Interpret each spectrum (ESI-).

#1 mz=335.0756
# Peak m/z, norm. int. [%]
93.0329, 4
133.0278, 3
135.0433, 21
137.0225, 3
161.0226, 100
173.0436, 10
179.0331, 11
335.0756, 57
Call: C16H15O8-; most likely C16H16O8 as [M-H]-. No structure assigned. Likely class: Cinnamic acids and derivatives. Confidence 0.87. Elutes at 0.4 min. Collision energy 30.
Peak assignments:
- 335.0756 C16H15O8- precursor
- 179.0331 C9H7O4- (C7H8O4 lost)
- 173.0436 C7H9O5- (C9H6O3 lost)
- 161.0226 C9H5O3- (C7H10O5 lost)
Candidates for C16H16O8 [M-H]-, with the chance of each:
- 0.10 3-Caffeoylquinic acid lactone, O=C(C=Cc1ccc(O)c(O)c1)OC1CC2(O)CC(OC2=O)C1O
- 0.09 4-Caffeoyl-1,5-quinide, O=C(C=Cc1ccc(O)c(O)c1)OC1C(O)CC2(O)CC1OC2=O
- 0.04 4-o-caffeoylshikimic acid, O=C(C=Cc1ccc(O)c(O)c1)OC1C(O)C=C(C(=O)O)CC1O
- 0.04 Dactylifric acid, O=C(C=Cc1ccc(O)c(O)c1)OC1C=C(C(=O)O)CC(O)C1O
- 0.03 O=C(C=Cc1ccc(O)c(O)c1)OC1CC2(O)CC(O)C1OC2=O
- 0.70 other

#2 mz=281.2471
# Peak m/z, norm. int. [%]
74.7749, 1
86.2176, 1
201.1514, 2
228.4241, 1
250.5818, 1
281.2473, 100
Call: Tentative composition C18H33O2-. A better scan would help confirm this. Elutes at 0.6 min. Collision energy 30.

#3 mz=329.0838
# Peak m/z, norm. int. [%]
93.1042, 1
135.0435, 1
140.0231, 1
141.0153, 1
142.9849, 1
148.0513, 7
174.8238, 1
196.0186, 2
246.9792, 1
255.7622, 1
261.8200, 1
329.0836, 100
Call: Tentative composition C18H17O4S-. Confidence 0.72. Elutes at 0.5 min. Collision energy 30.
Peak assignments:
- 329.0836 C18H17O4S- precursor
- 196.0186 C9H8O3S-•
- 148.0513 C9H8O2-•
- 135.0435 C8H7O2- (C10H10O2S lost)
Candidates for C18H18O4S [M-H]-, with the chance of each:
- 0.25 4,4'-Sulfonylbis[2-(prop-2-en-1-yl)phenol], C=CCc1cc(S(=O)(=O)c2ccc(O)c(CC=C)c2)ccc1O
- 0.10 C=CCc1cc(S(=O)(=O)c2ccc(O)c(C=CC)c2)ccc1O
- 0.04 C=CCc1c(O)cccc1S(=O)(=O)c1cccc(O)c1CC=C
- 0.61 other

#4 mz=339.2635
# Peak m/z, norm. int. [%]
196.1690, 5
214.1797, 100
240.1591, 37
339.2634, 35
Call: [M-H]- of C19H36N2O3; probably CUDA (internal standard), O=C(O)CCCCCCCCCCCNC(=O)NC1CCCCC1 or a near isomer. Confidence 0.75. Elutes at 0.5 min. Collision energy 30.
Peak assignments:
- 339.2634 C19H35N2O3- precursor
- 240.1591 C13H22NO3- (C6H13N lost)
- 214.1797 C12H24NO2- (C7H11NO lost)
- 196.1690 C12H22NO- (C7H13NO2 lost)
Candidates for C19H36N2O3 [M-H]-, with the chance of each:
- 0.75 CUDA (internal standard), O=C(O)CCCCCCCCCCCNC(=O)NC1CCCCC1
- 0.25 other

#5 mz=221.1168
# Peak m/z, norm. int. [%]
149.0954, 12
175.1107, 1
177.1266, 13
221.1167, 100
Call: C13H17O3-; most likely C13H18O3 as [M-H]-. No structure assigned. A better scan would help confirm this. Confidence 0.86. Elutes at 0.4 min. Collision energy 30.
Peak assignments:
- 221.1167 C13H17O3- precursor
- 177.1266 C12H17O- (CO2 lost)
- 149.0954 C10H13O- (C3H4O2 lost)
Candidates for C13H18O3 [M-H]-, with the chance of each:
- 0.26 2-Hydroxyibuprofen, CC(C(=O)O)c1ccc(CC(C)(C)O)cc1
- 0.74 other

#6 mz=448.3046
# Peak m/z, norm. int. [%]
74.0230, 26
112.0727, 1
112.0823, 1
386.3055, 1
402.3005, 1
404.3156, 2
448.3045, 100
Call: Ion formula C26H42NO5-; adduct and structure open. A better scan would help confirm this. Elutes at 0.5 min. Collision energy 30.

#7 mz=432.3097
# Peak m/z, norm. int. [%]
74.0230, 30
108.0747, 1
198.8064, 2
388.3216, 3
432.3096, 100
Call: Likely Glycolithocholic acid, CC(CCC(=O)NCC(=O)O)C1CCC2C3CCC4CC(O)CCC4(C)C3CCC12C (C26H43NO4, [M-H]-). Elutes at 0.5 min. Collision energy 30.

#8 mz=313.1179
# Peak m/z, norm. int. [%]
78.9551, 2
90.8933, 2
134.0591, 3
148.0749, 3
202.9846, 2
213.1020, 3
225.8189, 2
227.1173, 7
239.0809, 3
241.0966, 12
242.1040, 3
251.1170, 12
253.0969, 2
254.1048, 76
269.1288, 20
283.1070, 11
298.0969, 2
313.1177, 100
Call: Mass differences fit CH2O to 283.1070. Candidate ion formulas, none certain: C17H17N2O4- (score 0.85, explains 75%). Top candidate: [M-H]- of C17H18N2O4. If C17H17N2O4-: assigned ions: 283.1070 C16H15N2O3-, 269.1288 C16H17N2O2-, 251.1170 C16H15N2O-, 241.0966 C14H13N2O2-, 239.0809 C14H11N2O2-, 227.1173 C14H15N2O-, 148.0749 C9H10NO-. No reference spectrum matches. Elutes at 0.5 min. Collision energy 30.

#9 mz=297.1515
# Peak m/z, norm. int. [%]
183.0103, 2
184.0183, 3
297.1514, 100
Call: Tentatively 4-decan-3-ylbenzenesulfonic acid, CCCCCCCC(CC)c1ccc(S(=O)(=O)O)cc1 or a related isomer (C16H26O3S, [M-H]-). Likely class: Benzene and substituted derivatives. Confidence 0.51. Elutes at 0.6 min. Collision energy 30.
Peak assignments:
- 297.1514 C16H25O3S- precursor
- 184.0183 C8H8O3S-•
- 183.0103 C8H7O3S- (C8H18 lost)
Candidates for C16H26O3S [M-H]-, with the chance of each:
- 0.23 4-decan-2-ylbenzenesulfonic acid, CCCCCCCCC(C)c1ccc(S(=O)(=O)O)cc1
- 0.06 4-decan-3-ylbenzenesulfonic acid, CCCCCCCC(CC)c1ccc(S(=O)(=O)O)cc1
- 0.04 C10-LAS, CCCCCCC(CCC)c1ccc(S(=O)(=O)O)cc1
- 0.04 4-decan-5-ylbenzenesulfonic acid, CCCCCC(CCCC)c1ccc(S(=O)(=O)O)cc1
- 0.63 other

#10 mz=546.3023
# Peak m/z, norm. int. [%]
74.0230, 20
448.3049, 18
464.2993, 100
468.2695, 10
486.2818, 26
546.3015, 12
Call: Tentative composition C28H43F3NO6-. Another ion of the same compound would help confirm this. Confidence 0.89. Elutes at 0.4 min. Collision energy 30.
Peak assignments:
- 546.3015 C28H43F3NO6- precursor
- 486.2818 C26H39F3NO4- (C2H4O2 lost)
- 468.2695 C26H37F3NO3- (C2H6O3 lost)
- 464.2993 C26H42NO6- (C2HF3 lost)

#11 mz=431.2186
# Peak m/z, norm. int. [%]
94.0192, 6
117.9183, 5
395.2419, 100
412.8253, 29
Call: C22H36ClO6-; most likely C22H36O6 as [M+Cl]-. No structure assigned. A better scan would help confirm this. Confidence 0.71. Elutes at 0.7 min. Collision energy 30.
Peak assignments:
- 395.2419 C22H35O6- (HCl lost)
Candidates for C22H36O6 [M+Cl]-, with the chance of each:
- 0.32 CC(C)(C)c1cc(CCC(=O)OCC(CO)(CO)CO)cc(C(C)(C)C)c1O
- 0.03 CC(C)(C)c1cc(CCC(=O)C(O)C(CO)(CO)CO)cc(C(C)(C)C)c1O
- 0.65 other

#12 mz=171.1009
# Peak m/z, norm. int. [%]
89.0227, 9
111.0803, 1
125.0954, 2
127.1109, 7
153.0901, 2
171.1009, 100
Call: Mass differences fit H2O to 153.0901, CO2 to 127.1109, CH2O2 to 125.0954. No confident formula. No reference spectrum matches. Elutes at 0.4 min. Collision energy 30.

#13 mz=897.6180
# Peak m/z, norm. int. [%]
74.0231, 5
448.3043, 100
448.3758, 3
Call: Tentative composition C52H85N2O10-. Confidence 0.50. Elutes at 0.5 min. Collision energy 30.
Peak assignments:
- 448.3043 C26H42NO5-

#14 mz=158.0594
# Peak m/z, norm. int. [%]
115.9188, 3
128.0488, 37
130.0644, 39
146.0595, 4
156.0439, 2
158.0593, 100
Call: Mass differences fit CO to 130.0644, CH2O to 128.0488. No confident formula. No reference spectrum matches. Elutes at 0.5 min. Collision energy 30.

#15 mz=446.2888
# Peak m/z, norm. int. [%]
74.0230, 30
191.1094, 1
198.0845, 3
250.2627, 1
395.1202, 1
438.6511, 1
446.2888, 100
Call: Tentative composition C26H40NO5-. Elutes at 0.5 min. Collision energy 30.

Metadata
MS platform: Thermo Q Exactive Plus Orbitrap
Sample: method: CSH, negative mode; run type: pooled QC; material: Jejunum
Project: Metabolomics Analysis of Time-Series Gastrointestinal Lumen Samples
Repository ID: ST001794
